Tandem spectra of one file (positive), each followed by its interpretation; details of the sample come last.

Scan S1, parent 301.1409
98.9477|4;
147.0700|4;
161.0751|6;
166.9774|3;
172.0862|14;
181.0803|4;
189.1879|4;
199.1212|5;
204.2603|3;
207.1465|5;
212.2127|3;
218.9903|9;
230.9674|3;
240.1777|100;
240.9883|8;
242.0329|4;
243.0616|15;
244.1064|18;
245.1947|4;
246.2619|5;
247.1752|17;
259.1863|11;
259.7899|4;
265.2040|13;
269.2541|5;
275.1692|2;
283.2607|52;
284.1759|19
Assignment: The ion is C16H22NaO4+. This ion alone may not settle the call. Some main peaks are unassigned, so the spectrum may be mixed. Eluted at 5.0 min.

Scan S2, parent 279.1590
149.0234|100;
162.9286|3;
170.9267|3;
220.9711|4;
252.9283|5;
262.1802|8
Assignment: Likely formula C16H22O4 ([M+H]+, ion C16H23O4+). Likely class: Benzene and substituted derivatives. This scan alone may not settle the call. (p = 0.91). Eluted at 5.6 min.
Assigned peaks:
- 149.0234 = C8H5O3+
Candidates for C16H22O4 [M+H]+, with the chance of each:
- Dibutyl phthalate, CCCCOC(=O)c1ccccc1C(=O)OCCCC, p=0.30
- Diisobutyl phthalate, CC(C)COC(=O)c1ccccc1C(=O)OCC(C)C, p=0.10
- MEHP, CCCCC(CC)COC(=O)c1ccccc1C(=O)O, p=0.07
- Octyl hydrogen phthalate, CCCCCCCCOC(=O)c1ccccc1C(=O)O, p=0.05
- none of these, p=0.48

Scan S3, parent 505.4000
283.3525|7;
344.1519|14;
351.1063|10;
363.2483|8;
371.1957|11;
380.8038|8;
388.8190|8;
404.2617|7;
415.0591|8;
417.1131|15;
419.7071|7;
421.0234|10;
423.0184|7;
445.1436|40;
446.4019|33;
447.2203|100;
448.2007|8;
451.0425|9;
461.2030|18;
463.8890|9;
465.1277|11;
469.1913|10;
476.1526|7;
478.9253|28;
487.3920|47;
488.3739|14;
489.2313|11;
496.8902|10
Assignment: Losses from the precursor: NH3 to 488.3739, H2O to 487.3920. Eluted at 6.0 min.

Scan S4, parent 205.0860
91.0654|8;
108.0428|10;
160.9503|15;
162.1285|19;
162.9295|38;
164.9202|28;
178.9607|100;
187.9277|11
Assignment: Reads as inorganic or metal-containing ion. (p = 0.80). Eluted at 5.4 min.

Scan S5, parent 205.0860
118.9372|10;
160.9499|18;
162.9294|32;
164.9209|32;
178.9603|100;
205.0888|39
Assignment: Reads as inorganic or metal-containing ion. (p = 0.80). Eluted at 5.8 min.

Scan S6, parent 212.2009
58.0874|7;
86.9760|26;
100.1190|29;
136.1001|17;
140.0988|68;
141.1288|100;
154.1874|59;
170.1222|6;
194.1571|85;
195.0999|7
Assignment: Tentative composition C13H26NO+. Some main peaks are unassigned, so the spectrum may be mixed. Eluted at 5.2 min.

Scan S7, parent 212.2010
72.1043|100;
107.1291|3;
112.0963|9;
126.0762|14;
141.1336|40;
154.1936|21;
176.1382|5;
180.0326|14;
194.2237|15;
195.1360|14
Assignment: Tentative composition C13H26NO+. Some main peaks are unassigned, so the spectrum may be mixed. Eluted at 5.8 min.

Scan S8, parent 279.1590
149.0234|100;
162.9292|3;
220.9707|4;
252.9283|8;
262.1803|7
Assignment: Likely formula C16H22O4 ([M+H]+, ion C16H23O4+). This scan alone may not settle the call. (p = 0.91). Eluted at 5.3 min.
Assigned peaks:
- 149.0234 = C8H5O3+
Candidates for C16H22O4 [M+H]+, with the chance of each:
- Dibutyl phthalate, CCCCOC(=O)c1ccccc1C(=O)OCCCC, p=0.30
- Diisobutyl phthalate, CC(C)COC(=O)c1ccccc1C(=O)OCC(C)C, p=0.10
- MEHP, CCCCC(CC)COC(=O)c1ccccc1C(=O)O, p=0.07
- Octyl hydrogen phthalate, CCCCCCCCOC(=O)c1ccccc1C(=O)O, p=0.05
- none of these, p=0.48

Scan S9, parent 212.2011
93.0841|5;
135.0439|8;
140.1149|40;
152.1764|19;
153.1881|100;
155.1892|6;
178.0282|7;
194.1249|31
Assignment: Tentative composition C13H26NO+. Some main peaks are unassigned, so the spectrum may be mixed. Eluted at 4.7 min.

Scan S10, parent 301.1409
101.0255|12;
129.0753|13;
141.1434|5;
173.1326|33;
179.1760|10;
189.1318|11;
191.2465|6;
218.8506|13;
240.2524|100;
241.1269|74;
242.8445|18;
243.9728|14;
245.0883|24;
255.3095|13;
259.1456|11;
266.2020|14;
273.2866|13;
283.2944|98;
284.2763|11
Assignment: The ion is C16H22NaO4+. This ion alone may not settle the call. Some main peaks are unassigned, so the spectrum may be mixed. Eluted at 5.9 min.

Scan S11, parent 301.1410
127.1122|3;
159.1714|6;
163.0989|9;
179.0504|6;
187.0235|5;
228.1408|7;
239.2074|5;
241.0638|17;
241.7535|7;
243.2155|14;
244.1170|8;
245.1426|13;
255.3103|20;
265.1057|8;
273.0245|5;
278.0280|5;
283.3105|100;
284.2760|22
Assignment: The ion is C16H22NaO4+. This ion alone may not settle the call. Some main peaks are unassigned, so the spectrum may be mixed. Eluted at 5.7 min.

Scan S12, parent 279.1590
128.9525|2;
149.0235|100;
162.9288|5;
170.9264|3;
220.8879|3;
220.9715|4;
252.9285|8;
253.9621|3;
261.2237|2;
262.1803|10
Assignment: Likely formula C16H22O4 ([M+H]+, ion C16H23O4+). This scan alone may not settle the call. (p = 0.91). Eluted at 4.9 min.
Assigned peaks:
- 149.0235 = C8H5O3+
Candidates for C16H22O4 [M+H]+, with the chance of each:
- Dibutyl phthalate, CCCCOC(=O)c1ccccc1C(=O)OCCCC, p=0.30
- Diisobutyl phthalate, CC(C)COC(=O)c1ccccc1C(=O)OCC(C)C, p=0.10
- MEHP, CCCCC(CC)COC(=O)c1ccccc1C(=O)O, p=0.07
- Octyl hydrogen phthalate, CCCCCCCCOC(=O)c1ccccc1C(=O)O, p=0.05
- none of these, p=0.48

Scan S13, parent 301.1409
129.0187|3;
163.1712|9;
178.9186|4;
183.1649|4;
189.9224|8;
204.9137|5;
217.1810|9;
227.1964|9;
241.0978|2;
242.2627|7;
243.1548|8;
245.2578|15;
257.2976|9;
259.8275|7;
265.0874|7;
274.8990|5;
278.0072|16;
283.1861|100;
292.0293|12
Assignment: Tentative composition C16H22NaO4+. Some main peaks are unassigned, so the spectrum may be mixed. Eluted at 5.5 min.

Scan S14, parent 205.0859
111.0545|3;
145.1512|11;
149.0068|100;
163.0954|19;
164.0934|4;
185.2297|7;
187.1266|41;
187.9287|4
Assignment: Tentative composition C12H13O3+. This scan alone may not settle the call. Some main peaks are unassigned, so the spectrum may be mixed. Eluted at 5.2 min.

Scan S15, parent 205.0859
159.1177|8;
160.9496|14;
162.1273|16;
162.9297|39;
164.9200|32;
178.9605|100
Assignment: Reads as inorganic or metal-containing ion. (p = 0.80). Eluted at 5.1 min.

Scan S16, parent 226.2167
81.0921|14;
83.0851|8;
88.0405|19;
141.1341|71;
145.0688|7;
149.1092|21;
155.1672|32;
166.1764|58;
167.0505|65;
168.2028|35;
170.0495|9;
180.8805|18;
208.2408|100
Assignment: Tentative composition C14H28NO+. This scan alone may not settle the call. Some main peaks are unassigned, so the spectrum may be mixed. Eluted at 5.1 min.

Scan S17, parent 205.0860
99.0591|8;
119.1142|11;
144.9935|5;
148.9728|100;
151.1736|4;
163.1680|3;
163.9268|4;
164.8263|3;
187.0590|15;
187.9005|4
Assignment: Tentative composition C12H13O3+. This scan alone may not settle the call. Some main peaks are unassigned, so the spectrum may be mixed. Eluted at 5.8 min.

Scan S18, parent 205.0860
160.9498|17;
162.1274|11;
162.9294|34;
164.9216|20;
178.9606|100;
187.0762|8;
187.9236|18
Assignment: Reads as inorganic or metal-containing ion. (p = 0.80). Eluted at 4.7 min.

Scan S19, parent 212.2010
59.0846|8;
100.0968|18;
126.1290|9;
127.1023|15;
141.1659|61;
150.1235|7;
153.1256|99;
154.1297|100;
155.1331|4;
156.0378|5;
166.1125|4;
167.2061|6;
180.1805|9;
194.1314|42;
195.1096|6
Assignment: Tentative composition C13H26NO+. This scan alone may not settle the call. Some main peaks are unassigned, so the spectrum may be mixed. Eluted at 5.6 min.

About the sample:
Mass spectrometer: LTQ Velos ETD
Run type: blank
Method: LC-MS/MS lipidomics, positive mode
Study: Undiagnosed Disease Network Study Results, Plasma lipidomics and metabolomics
